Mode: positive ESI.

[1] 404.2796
57.071 11 C4H9+
67.055 1
74.097 100 C4H12N+
75.100 4
81.071 3
90.977 1
93.070 1
95.086 3
109.102 3
121.101 2
123.117 1
133.102 2
135.117 1
159.117 1
171.116 1
345.179 2
387.214 8
388.218 2
Annotation: Tentative composition C24H38NO4+. This ion alone may not settle the call. Confidence 0.76. It comes off at 8.5 min.

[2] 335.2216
74.097 100
81.070 33 C6H9+
93.070 21 C7H9+
95.086 36 C7H11+
99.044 21 C5H7O2+
101.060 22 C5H9O2+
105.070 19 C8H9+
107.086 30 C8H11+
109.102 26 C8H13+
119.086 41 C9H11+
121.101 56
123.117 21
133.101 42
135.117 30
147.117 21
159.117 19
175.148 35 C13H19+ (loss of C7H12O4)
335.218 20
Annotation: Ion C20H31O4+, likely [M+H]+ of C20H30O4; structure open. Confidence 0.84. It comes off at 8.5 min.

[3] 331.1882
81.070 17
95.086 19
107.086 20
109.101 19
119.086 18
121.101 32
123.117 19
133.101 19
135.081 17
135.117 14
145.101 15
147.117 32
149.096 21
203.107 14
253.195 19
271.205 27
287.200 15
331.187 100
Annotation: Fragments with one fitting formula: 149.096 C10H13O+, 135.081 C9H11O+, 119.086 C9H11+, 109.101 C8H13+, 107.086 C8H11+, 95.086 C7H11+, 81.070 C6H9+. Formula: undetermined. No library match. It comes off at 8.7 min.

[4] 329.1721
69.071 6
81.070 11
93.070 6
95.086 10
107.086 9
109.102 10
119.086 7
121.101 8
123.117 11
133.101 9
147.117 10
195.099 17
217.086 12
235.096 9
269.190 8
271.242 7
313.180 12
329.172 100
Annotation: Fragments with one fitting formula: 119.086 C9H11+, 109.102 C8H13+, 107.086 C8H11+, 95.086 C7H11+, 93.070 C7H9+, 81.070 C6H9+. Formula: undetermined. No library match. It comes off at 8.8 min.

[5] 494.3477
57.071 10 C4H9+
60.045 6 C2H6NO+
74.097 100 C4H12N+
75.100 5
81.070 5 C6H9+
93.070 8 C7H9+
95.086 6 C7H11+
107.086 9 C8H11+
109.102 9 C8H13+
121.102 6
131.086 6
133.101 25
135.117 23
147.117 7
159.117 8
173.132 37
174.136 5
255.210 15 C19H27+
Annotation: Tentative composition C28H48NO6+. Confidence 0.57. It comes off at 8.6 min.

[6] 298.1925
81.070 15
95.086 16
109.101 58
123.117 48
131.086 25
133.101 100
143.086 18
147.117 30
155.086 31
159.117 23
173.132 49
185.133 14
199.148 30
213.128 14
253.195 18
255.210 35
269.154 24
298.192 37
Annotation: Fragments with one fitting formula: 155.086 C12H11+, 143.086 C11H11+, 109.101 C8H13+, 95.086 C7H11+, 81.070 C6H9+. Formula: undetermined. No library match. It comes off at 8.3 min.

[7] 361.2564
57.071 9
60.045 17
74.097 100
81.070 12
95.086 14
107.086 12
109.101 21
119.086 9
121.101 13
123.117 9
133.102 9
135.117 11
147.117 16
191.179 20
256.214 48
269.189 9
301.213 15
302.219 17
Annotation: Ion C22H34NO3+, likely [M+H]+ of C22H33NO3; structure open. Class: Prenol lipids. What was isolated is the M+1 isotope of that ion. Confidence 0.91. It comes off at 8.6 min.

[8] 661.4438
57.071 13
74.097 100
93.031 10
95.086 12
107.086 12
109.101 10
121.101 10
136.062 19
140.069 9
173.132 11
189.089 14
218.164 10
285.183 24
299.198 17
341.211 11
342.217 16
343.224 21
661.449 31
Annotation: Fragments with one fitting formula: 136.062 C5H6N5+, 109.101 C8H13+, 107.086 C8H11+, 95.086 C7H11+, 74.097 C4H12N+. Often a marker: 136.062 (protonated adenine); isomers are possible. Formula: undetermined. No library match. It comes off at 8.6 min.

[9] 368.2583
70.029 54 C3H4NO+
74.097 24 C4H12N+
109.102 5 C8H13+
112.040 35 C5H6NO2+
120.081 4
121.101 4
133.101 7
147.080 4
147.117 5
162.127 4 C11H16N+
173.132 4
175.136 13 C12H17N+•
217.941 5
308.237 19 C22H30N+ (loss of C2H4O2)
309.241 5
326.248 100 C22H32NO+ (loss of C2H2O)
327.251 31
368.258 7 precursor
Annotation: Tentative composition C24H34NO2+. This ion alone may not settle the call. Confidence 0.81. It comes off at 8.5 min.

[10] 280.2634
55.055 52 C4H7+
57.070 39 C4H9+
67.055 55 C5H7+
69.070 65 C5H9+
81.070 100 C6H9+ (loss of C12H25NO)
83.086 68 C6H11+ (loss of C12H23NO)
93.070 33 C7H9+ (loss of C11H25NO)
95.086 98 C7H11+ (loss of C11H23NO)
97.101 39 C7H13+ (loss of C11H21NO)
107.086 31 C8H11+ (loss of C10H23NO)
109.101 71 C8H13+ (loss of C10H21NO)
119.086 24 C9H11+ (loss of C9H23NO)
121.101 31
123.117 37
133.101 32
147.116 25
149.096 25 C10H13O+ (loss of C8H21N)
213.091 23
Annotation: Tentatively the lipid FA 18:2 amide (C18H33NO, [M+H]+). Confidence 0.63. It comes off at 8.6 min.

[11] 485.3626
57.071 15 C4H9+
74.097 100
81.070 24 C6H9+
93.070 29 C7H9+
95.086 43 C7H11+
107.086 38 C8H11+
109.101 41 C8H13+
119.086 33 C9H11+
121.101 58
123.117 25
133.101 35
135.117 58
145.101 19
147.117 21
159.117 28
161.132 20 C12H17+
173.132 19
435.327 16 C30H43O2+ (loss of CH6O2)
Annotation: The ion is C31H49O4+. Confidence 1.00. It comes off at 8.6 min.

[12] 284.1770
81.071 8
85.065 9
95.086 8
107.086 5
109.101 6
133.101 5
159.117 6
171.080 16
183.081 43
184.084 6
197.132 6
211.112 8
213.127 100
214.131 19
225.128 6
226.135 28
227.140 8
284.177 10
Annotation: Fragments with one fitting formula: 171.080 C12H11O+, 109.101 C8H13+, 107.086 C8H11+, 95.086 C7H11+, 85.065 C5H9O+. Formula: undetermined. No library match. It comes off at 8.7 min.

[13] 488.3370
74.097 100 C4H12N+
81.070 8 C6H9+
95.086 14 C7H11+
107.086 11 C8H11+
109.101 10 C8H13+
119.086 10 C9H11+
133.101 10
145.101 10
171.117 22 C13H15+
219.890 9
241.195 18 C18H25+
253.195 19 C19H25+
255.210 10
287.201 12 C19H27O2+
299.200 33 C20H27O2+ (loss of C9H19NO3)
300.203 9
316.227 31 C20H30NO2+ (loss of C9H16O3)
488.336 29 precursor
Annotation: Tentative composition C29H46NO5+. Confidence 0.59. It comes off at 8.4 min.

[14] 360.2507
57.071 10 C4H9+
60.045 4
74.097 100 C4H12N+
75.100 4
81.071 4
93.070 3
95.086 5 C7H11+
107.086 4 C8H11+
109.101 5 C8H13+
121.101 4
123.117 5
133.101 4
147.116 3
149.096 3
217.122 5
255.209 3
329.208 11 C19H30NaO3+ (loss of CH5N)
360.252 32 precursor
Annotation: Tentative composition C20H35NNaO3+. This ion alone may not settle the call. Confidence 0.90. It comes off at 8.8 min.

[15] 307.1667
60.045 7
74.097 5
81.071 10 C6H9+
95.086 9 C7H11+
107.086 7 C8H11+
109.102 7 C8H13+ (loss of C11H11NaO2)
123.117 5
161.132 7 C12H17+ (loss of C7H7NaO2)
191.179 5
192.093 9
206.108 5
207.117 53 C16H15+ (loss of C3H9NaO2)
208.120 8
249.163 42 C19H21+ (loss of H3NaO2)
250.166 8
266.190 59
267.195 9
307.166 100 precursor
Annotation: The ion is C19H24NaO2+. This ion alone may not settle the call. Confidence 0.94. It comes off at 8.6 min.

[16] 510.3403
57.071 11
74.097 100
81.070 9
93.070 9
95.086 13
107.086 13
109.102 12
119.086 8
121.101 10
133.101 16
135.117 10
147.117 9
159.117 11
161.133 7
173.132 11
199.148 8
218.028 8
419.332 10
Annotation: Fragments with one fitting formula: 161.133 C12H17+, 119.086 C9H11+, 109.102 C8H13+, 107.086 C8H11+, 95.086 C7H11+, 93.070 C7H9+, 81.070 C6H9+, 74.097 C4H12N+. Formula: undetermined. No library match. It comes off at 8.8 min.

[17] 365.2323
69.071 29 C5H9+
74.097 100
81.070 63 C6H9+
95.086 72 C7H11+
121.101 27
125.060 41 C7H9O2+
143.070 30 C7H11O3+
145.101 35
147.117 38
159.117 39
161.133 30 C12H17+
171.117 39 C13H15+ (loss of C8H18O5)
173.133 26
189.127 27 C13H17O+ (loss of C8H16O4)
241.195 38 C18H25+ (loss of C3H8O5)
251.180 29 C19H23+ (loss of C2H10O5)
269.190 92 C19H25O+ (loss of C2H8O4)
287.200 83 C19H27O2+ (loss of C2H6O3)
Annotation: The ion is C21H33O5+. Confidence 1.00. It comes off at 8.6 min.

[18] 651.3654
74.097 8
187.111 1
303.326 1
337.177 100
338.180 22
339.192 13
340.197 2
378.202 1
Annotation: The ion is C40H52NaO6+. It comes off at 8.8 min.

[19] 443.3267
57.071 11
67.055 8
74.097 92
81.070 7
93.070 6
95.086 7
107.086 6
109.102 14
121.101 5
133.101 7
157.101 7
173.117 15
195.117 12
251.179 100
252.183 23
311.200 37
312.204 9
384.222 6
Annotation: Tentative formulas, best first: C27H43N2O3+ (score 0.70, explains 78%). Top candidate: [M+H]+ of C27H42N2O3. If C27H43N2O3+: fragment formulas: 311.200 C21H27O2+, 251.179 C19H23+, 195.117 C15H15+, 157.101 C12H13+, 109.102 C8H13+, 107.086 C8H11+, 95.086 C7H11+, 93.070 C7H9+, 81.070 C6H9+, 74.097 C4H12N+, 67.055 C5H7+, 57.071 C4H9+. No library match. It comes off at 8.7 min.

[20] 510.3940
74.097 51 C4H12N+
81.070 17 C6H9+
95.086 24 C7H11+
107.086 26 C8H11+
109.101 26 C8H13+
119.086 29 C9H11+
121.101 24
123.117 18
133.101 38
135.117 35
145.101 15
147.117 23
161.132 35 C12H17+
175.148 100 C13H19+
193.159 22 C13H21O+
419.331 71 C30H43O+ (loss of C3H9NO2)
420.334 28
451.357 36 C31H47O2+ (loss of C2H5NO)
Annotation: Tentative composition C33H52NO3+. This ion alone may not settle the call. Confidence 0.89. It comes off at 8.3 min.

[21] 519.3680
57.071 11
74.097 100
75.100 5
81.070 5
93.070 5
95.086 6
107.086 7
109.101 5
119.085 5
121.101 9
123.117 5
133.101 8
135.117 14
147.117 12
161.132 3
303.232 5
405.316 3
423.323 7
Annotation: The ion is C31H51O6+. This scan alone may not settle the call. Much of the strong signal is not assigned to this ion. It comes off at 8.6 min.

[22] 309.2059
55.055 27 C4H7+
74.097 27
81.070 35 C6H9+
83.086 42 C6H11+
93.070 37 C7H9+
95.086 77 C7H11+
109.101 45 C8H13+
111.008 32 C5H3O3+ (loss of C13H26O)
111.081 48 C7H11O+ (loss of C11H18O3)
119.086 40 C9H11+ (loss of C9H18O4)
135.117 41
137.096 67 C9H13O+ (loss of C9H16O3)
155.107 29 C9H15O2+ (loss of C9H14O2)
181.122 29 C11H17O2+ (loss of C7H12O2)
263.202 29
281.080 45
291.195 42
296.104 100
Annotation: The ion is C18H29O4+. Confidence 1.00. It comes off at 8.3 min.

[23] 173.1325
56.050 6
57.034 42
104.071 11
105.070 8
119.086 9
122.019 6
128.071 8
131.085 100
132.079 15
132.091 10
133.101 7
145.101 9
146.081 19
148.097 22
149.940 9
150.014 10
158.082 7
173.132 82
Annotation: The ion is C13H17+. It comes off at 8.7 min.

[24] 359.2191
74.097 48
81.070 21 C6H9+
95.086 31 C7H11+
107.086 16 C8H11+
109.102 70 C8H13+
133.101 30
145.101 17
147.117 38
159.117 21
161.133 15 C12H17+ (loss of C8H15NaO4)
173.133 16
179.106 16 C11H15O2+ (loss of C9H17NaO2)
193.122 17 C12H17O2+ (loss of C8H15NaO2)
199.148 31 C15H19+ (loss of C5H13NaO4)
255.211 82 C19H27+ (loss of CH5NaO4)
256.214 19
301.216 49
359.219 100 precursor
Annotation: Ion C20H32NaO4+, likely [M+Na]+ of C20H32O4; structure open. This ion alone may not settle the call. Confidence 0.90. It comes off at 8.5 min.

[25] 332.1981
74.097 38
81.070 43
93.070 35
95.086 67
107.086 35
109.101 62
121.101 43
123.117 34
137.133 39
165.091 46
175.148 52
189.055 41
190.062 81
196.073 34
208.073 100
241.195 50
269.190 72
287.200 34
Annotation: Fragments with one fitting formula: 137.133 C10H17+, 109.101 C8H13+, 107.086 C8H11+, 95.086 C7H11+, 93.070 C7H9+, 81.070 C6H9+, 74.097 C4H12N+. Formula: undetermined. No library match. It comes off at 8.4 min.

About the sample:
Source given for the study: environmental samples
Mass spectrometer: Q Exactive HF
Preparation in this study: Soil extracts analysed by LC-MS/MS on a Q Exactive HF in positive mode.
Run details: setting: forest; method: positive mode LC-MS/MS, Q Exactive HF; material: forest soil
Study: Tuebingen Forest Soil Meta-Metabolome
Tags: Soil, Meta-Metabolome
